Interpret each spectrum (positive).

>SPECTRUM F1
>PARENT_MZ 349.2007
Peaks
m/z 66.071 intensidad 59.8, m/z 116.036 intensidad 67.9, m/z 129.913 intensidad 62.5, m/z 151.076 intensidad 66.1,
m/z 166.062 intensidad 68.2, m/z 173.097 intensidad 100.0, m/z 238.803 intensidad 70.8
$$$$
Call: The ion is C20H29O5+. A better scan would help confirm this. Much of the strong signal is not assigned to this ion.

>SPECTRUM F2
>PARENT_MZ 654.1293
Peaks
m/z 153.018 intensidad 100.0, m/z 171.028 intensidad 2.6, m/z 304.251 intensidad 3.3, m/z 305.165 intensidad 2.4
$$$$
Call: Best ion formula, uncertain: C27H28NO18+. (p = 0.66).
Possible structures for C27H24O18 [M+NH4]+ (probability): 1,3,6-tri-O-galloylglucose, O=C(OCC1OC(OC(=O)c2cc(O)c(O)c(O)c2)C(O)C(OC(=O)c2cc(O)c(O)c(O)c2)C1O)c1cc(O)c(O)c(O)c1 0.30 | none of these 0.70
Peak formulas, by exact mass: 153.018 C7H5O4+

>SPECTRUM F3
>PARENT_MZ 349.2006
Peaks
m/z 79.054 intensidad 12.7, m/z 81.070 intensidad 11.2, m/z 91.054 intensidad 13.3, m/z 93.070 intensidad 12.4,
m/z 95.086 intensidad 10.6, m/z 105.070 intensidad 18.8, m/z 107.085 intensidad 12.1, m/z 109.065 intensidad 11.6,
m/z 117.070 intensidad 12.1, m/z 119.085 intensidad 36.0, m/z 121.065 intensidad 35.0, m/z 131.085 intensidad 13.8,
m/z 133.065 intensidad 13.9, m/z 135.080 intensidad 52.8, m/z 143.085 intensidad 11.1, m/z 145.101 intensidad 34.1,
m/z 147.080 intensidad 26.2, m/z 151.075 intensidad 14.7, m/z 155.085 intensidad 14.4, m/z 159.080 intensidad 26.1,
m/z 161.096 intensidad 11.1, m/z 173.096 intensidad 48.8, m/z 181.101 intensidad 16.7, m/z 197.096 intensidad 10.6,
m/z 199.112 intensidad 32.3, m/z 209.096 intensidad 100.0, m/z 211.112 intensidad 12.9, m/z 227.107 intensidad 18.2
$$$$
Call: Likely formula C20H28O5 ([M+H]+, ion C20H29O5+). (p = 0.96).
Peak formulas, by exact mass: 79.054 C6H7+ | 81.070 C6H9+ | 91.054 C7H7+ | 93.070 C7H9+ | 95.086 C7H11+ | 105.070 C8H9+ | 107.085 C8H11+ | 109.065 C7H9O+ | 117.070 C9H9+ | 119.085 C9H11+ | 121.065 C8H9O+ | 131.085 C10H11+ | 133.065 C9H9O+ | 135.080 C9H11O+ | 143.085 C11H11+ | 145.101 C11H13+ | 147.080 C10H11O+ | 151.075 C9H11O2+ | 155.085 C12H11+ | 159.080 C11H11O+ | 161.096 C11H13O+ | 173.096 C12H13O+ | 181.101 C14H13+ | 199.112 C14H15O+

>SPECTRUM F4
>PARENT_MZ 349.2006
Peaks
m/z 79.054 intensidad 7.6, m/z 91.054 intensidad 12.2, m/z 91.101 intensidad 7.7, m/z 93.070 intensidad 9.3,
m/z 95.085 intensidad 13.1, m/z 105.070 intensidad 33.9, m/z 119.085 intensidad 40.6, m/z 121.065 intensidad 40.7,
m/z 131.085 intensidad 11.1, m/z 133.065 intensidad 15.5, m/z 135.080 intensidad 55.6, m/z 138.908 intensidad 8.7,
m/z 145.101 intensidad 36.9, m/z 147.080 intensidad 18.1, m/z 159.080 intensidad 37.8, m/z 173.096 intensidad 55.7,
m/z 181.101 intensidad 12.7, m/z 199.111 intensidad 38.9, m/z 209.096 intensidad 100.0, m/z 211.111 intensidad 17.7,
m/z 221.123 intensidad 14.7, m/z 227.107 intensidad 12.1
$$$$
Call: Likely formula C20H28O5 ([M+H]+, ion C20H29O5+). (p = 0.93).
Peak formulas, by exact mass: 79.054 C6H7+ | 91.054 C7H7+ | 93.070 C7H9+ | 95.085 C7H11+ | 105.070 C8H9+ | 119.085 C9H11+ | 121.065 C8H9O+ | 131.085 C10H11+ | 133.065 C9H9O+ | 135.080 C9H11O+ | 145.101 C11H13+ | 147.080 C10H11O+ | 159.080 C11H11O+ | 173.096 C12H13O+ | 181.101 C14H13+ | 199.111 C14H15O+

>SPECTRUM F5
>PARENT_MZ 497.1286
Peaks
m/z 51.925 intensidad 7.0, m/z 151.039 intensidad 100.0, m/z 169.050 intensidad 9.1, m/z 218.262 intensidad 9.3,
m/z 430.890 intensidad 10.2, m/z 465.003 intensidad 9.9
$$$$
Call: Likely formula C22H24O13 ([M+H]+, ion C22H25O13+). A better scan would help confirm this. (p = 0.88).
Peak formulas, by exact mass: 151.039 C8H7O3+ | 169.050 C8H9O4+

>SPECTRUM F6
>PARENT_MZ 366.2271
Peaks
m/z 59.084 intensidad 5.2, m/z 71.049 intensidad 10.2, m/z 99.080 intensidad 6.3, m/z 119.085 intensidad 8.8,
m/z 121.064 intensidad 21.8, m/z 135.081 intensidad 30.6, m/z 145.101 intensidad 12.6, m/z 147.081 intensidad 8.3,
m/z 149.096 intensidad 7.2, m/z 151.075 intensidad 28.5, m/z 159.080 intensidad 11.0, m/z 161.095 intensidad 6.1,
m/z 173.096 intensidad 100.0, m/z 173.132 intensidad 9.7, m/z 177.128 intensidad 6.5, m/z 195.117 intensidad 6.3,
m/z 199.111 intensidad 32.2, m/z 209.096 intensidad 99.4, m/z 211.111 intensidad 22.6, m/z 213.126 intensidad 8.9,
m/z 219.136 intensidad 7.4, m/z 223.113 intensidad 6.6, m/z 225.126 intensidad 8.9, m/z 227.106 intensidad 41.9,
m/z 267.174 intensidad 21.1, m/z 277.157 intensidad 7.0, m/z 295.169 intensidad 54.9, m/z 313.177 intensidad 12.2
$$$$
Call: Likely formula C20H28O5 ([M+NH4]+, ion C20H32NO5+). (p = 0.86).
Possible structures for C20H28O5 [M+NH4]+ (probability): CC(=CCCc1ccoc1)C1CC=C(CCC(O)C(C)(C)O)C(=O)O1 (in silico) 0.15 | none of these 0.85
Peak formulas, by exact mass: 71.049 C4H7O+ | 99.080 C6H11O+ | 119.085 C9H11+ | 121.064 C8H9O+ | 135.081 C9H11O+ | 145.101 C11H13+ | 147.081 C10H11O+ | 149.096 C10H13O+ | 151.075 C9H11O2+ | 159.080 C11H11O+ | 173.096 C12H13O+ | 173.132 C13H17+ | 177.128 C12H17O+ | 195.117 C15H15+ | 199.111 C14H15O+ | 267.174 C19H23O+ | 295.169 C20H23O2+

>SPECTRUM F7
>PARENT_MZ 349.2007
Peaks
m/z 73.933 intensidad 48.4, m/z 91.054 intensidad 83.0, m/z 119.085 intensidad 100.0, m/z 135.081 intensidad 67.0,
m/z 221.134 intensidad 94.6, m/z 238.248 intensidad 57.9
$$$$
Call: Likely formula C20H28O5 ([M+H]+, ion C20H29O5+). A better scan would help confirm this. (p = 0.81).
Peak formulas, by exact mass: 91.054 C7H7+ | 119.085 C9H11+ | 135.081 C9H11O+

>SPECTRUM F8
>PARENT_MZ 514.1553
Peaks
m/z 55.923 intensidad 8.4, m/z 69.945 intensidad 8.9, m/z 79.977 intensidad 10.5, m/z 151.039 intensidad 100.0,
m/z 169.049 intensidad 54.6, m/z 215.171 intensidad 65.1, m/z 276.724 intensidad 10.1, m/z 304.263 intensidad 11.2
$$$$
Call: Likely formula C22H24O13 ([M+NH4]+, ion C22H28NO13+). Likely class: Tannins. A better scan would help confirm this. (p = 0.91).
Possible structures for C22H24O13 [M+NH4]+ (probability): COc1cc(C(=O)Oc2cc(OC3OC(CO)C(O)C(O)C3O)cc(O)c2CC(=O)O)ccc1O 0.11 | none of these 0.89
Peak formulas, by exact mass: 151.039 C8H7O3+ | 169.049 C8H9O4+

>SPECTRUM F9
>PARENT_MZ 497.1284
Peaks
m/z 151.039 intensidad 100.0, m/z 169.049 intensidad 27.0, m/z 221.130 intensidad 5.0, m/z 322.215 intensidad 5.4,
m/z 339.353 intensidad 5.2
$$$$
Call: Best ion formula, uncertain: C22H25O13+. (p = 0.50).
Possible structures for C22H24O13 [M+H]+ (probability): COc1cc(C(=O)Oc2cc(OC3OC(CO)C(O)C(O)C3O)cc(O)c2CC(=O)O)ccc1O 0.30 | none of these 0.70
Peak formulas, by exact mass: 151.039 C8H7O3+ | 169.049 C8H9O4+

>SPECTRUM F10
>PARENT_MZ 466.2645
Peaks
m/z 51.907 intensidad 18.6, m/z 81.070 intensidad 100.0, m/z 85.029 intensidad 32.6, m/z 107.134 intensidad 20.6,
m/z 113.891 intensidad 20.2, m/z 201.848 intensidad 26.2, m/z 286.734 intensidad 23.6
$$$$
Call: Likely formula C21H36O10 ([M+NH4]+, ion C21H40NO10+). Likely class: Prenol lipids. A better scan would help confirm this. (p = 0.91).
Possible structures for C21H36O10 [M+NH4]+ (probability): CC1(C)C2CCC1(C)C(OC1OC(COC3OCC(O)(CO)C3O)C(O)C(O)C1O)C2 0.31 | Acuminoside, CC(C)=CCCC(C)=CCOC1OC(COC2OCC(O)(CO)C2O)C(O)C(O)C1O 0.07 | CC1(C)C2CCC(COC3OC(COC4OCC(O)(CO)C4O)C(O)C(O)C3O)C1C2 0.04 | CC1=CCC(CCOC2OC(COC3OCC(O)(CO)C3O)C(O)C(O)C2O)C1(C)C 0.03 | none of these 0.55
Peak formulas, by exact mass: 81.070 C6H9+ | 85.029 C4H5O2+

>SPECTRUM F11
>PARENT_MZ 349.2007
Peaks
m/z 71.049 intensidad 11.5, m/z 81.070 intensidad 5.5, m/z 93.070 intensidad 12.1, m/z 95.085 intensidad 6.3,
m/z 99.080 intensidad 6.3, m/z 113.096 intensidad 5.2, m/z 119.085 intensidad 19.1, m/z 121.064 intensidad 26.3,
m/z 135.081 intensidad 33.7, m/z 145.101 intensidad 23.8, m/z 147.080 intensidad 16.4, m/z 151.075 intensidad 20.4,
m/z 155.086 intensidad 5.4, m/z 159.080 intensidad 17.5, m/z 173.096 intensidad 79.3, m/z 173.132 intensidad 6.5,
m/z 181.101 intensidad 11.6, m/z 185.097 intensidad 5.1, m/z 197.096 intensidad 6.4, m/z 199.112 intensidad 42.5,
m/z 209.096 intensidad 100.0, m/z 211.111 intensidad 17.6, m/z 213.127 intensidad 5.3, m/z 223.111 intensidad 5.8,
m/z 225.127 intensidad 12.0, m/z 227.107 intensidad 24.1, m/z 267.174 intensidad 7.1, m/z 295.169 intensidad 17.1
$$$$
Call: Likely formula C20H28O5 ([M+H]+, ion C20H29O5+). (p = 0.91).
Peak formulas, by exact mass: 71.049 C4H7O+ | 81.070 C6H9+ | 93.070 C7H9+ | 95.085 C7H11+ | 99.080 C6H11O+ | 113.096 C7H13O+ | 119.085 C9H11+ | 121.064 C8H9O+ | 135.081 C9H11O+ | 145.101 C11H13+ | 147.080 C10H11O+ | 151.075 C9H11O2+ | 155.086 C12H11+ | 159.080 C11H11O+ | 173.096 C12H13O+ | 173.132 C13H17+ | 181.101 C14H13+ | 185.097 C13H13O+ | 199.112 C14H15O+ | 213.127 C15H17O+ | 267.174 C19H23O+ | 295.169 C20H23O2+

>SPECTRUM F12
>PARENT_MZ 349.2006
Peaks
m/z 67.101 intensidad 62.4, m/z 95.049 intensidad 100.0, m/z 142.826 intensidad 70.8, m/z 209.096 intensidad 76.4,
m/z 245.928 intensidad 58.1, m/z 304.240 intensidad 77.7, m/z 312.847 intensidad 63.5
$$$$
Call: The ion is C20H29O5+. A better scan would help confirm this. Much of the strong signal is not assigned to this ion.

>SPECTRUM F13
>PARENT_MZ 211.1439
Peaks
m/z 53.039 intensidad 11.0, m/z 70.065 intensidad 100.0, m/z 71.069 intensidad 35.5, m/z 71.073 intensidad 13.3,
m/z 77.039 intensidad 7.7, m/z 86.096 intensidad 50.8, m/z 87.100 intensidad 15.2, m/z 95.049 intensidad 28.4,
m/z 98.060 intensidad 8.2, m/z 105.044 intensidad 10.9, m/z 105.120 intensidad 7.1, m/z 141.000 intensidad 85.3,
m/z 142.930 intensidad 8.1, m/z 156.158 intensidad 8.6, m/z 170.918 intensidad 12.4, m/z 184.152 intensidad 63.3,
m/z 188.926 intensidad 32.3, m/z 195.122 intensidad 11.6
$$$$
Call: Best ion formula, uncertain: C11H19N2O2+. Much of the strong signal is not assigned to this ion.

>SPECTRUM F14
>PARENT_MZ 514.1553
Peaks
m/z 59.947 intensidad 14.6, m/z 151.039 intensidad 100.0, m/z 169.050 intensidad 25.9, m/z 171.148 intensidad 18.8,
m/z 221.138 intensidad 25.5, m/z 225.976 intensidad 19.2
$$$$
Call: Likely formula C22H24O13 ([M+NH4]+, ion C22H28NO13+). A better scan would help confirm this. (p = 0.92).
Possible structures for C22H24O13 [M+NH4]+ (probability): COc1cc(C(=O)Oc2cc(OC3OC(CO)C(O)C(O)C3O)cc(O)c2CC(=O)O)ccc1O 0.11 | none of these 0.89
Peak formulas, by exact mass: 151.039 C8H7O3+ | 169.050 C8H9O4+ | 221.138 C10H21O5+

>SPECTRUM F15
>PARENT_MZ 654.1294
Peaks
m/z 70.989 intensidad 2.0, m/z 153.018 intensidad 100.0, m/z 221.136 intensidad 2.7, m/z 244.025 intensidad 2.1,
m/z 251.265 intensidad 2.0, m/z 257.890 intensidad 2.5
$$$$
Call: Best ion formula, uncertain: C27H28NO18+. (p = 0.62).
Possible structures for C27H24O18 [M+NH4]+ (probability): 1,3,6-tri-O-galloylglucose, O=C(OCC1OC(OC(=O)c2cc(O)c(O)c(O)c2)C(O)C(OC(=O)c2cc(O)c(O)c(O)c2)C1O)c1cc(O)c(O)c(O)c1 0.16 | none of these 0.84
Peak formulas, by exact mass: 153.018 C7H5O4+

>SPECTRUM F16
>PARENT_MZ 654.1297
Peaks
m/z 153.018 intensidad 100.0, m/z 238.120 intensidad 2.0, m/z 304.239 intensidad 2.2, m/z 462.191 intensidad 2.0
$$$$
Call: Best ion formula, uncertain: C27H28NO18+. (p = 0.66).
Possible structures for C27H24O18 [M+NH4]+ (probability): 1,3,6-tri-O-galloylglucose, O=C(OCC1OC(OC(=O)c2cc(O)c(O)c(O)c2)C(O)C(OC(=O)c2cc(O)c(O)c(O)c2)C1O)c1cc(O)c(O)c(O)c1 0.18 | none of these 0.82
Peak formulas, by exact mass: 153.018 C7H5O4+

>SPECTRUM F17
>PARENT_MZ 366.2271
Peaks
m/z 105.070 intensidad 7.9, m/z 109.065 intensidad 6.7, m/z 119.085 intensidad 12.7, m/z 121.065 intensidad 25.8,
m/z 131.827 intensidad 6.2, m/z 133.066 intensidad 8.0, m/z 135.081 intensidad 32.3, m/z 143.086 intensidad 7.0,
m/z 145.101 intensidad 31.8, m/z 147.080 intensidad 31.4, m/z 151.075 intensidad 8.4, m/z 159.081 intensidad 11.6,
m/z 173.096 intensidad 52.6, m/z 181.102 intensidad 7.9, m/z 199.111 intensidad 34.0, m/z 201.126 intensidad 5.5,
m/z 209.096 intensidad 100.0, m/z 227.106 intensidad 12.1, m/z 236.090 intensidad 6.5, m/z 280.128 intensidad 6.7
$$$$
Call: Likely formula C20H28O5 ([M+NH4]+, ion C20H32NO5+). (p = 0.92).
Peak formulas, by exact mass: 105.070 C8H9+ | 109.065 C7H9O+ | 119.085 C9H11+ | 121.065 C8H9O+ | 133.066 C9H9O+ | 135.081 C9H11O+ | 143.086 C11H11+ | 145.101 C11H13+ | 147.080 C10H11O+ | 151.075 C9H11O2+ | 159.081 C11H11O+ | 173.096 C12H13O+ | 181.102 C14H13+ | 199.111 C14H15O+

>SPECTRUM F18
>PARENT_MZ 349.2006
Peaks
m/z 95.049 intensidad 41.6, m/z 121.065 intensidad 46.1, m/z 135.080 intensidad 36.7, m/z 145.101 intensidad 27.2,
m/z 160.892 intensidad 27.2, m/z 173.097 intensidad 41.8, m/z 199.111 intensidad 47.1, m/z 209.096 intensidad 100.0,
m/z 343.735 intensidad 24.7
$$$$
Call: Likely formula C20H28O5 ([M+H]+, ion C20H29O5+). (p = 0.84).
Peak formulas, by exact mass: 95.049 C6H7O+ | 121.065 C8H9O+ | 135.080 C9H11O+ | 145.101 C11H13+ | 173.097 C12H13O+ | 199.111 C14H15O+

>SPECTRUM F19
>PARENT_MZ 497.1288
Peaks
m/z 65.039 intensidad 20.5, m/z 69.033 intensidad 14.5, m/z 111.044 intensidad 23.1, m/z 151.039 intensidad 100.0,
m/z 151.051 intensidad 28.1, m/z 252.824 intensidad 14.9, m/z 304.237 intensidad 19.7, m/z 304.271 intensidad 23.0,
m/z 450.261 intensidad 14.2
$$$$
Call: Likely formula C22H24O13 ([M+H]+, ion C22H25O13+). (p = 0.90).
Peak formulas, by exact mass: 65.039 C5H5+ | 69.033 C4H5O+ | 111.044 C6H7O2+ | 151.039 C8H7O3+
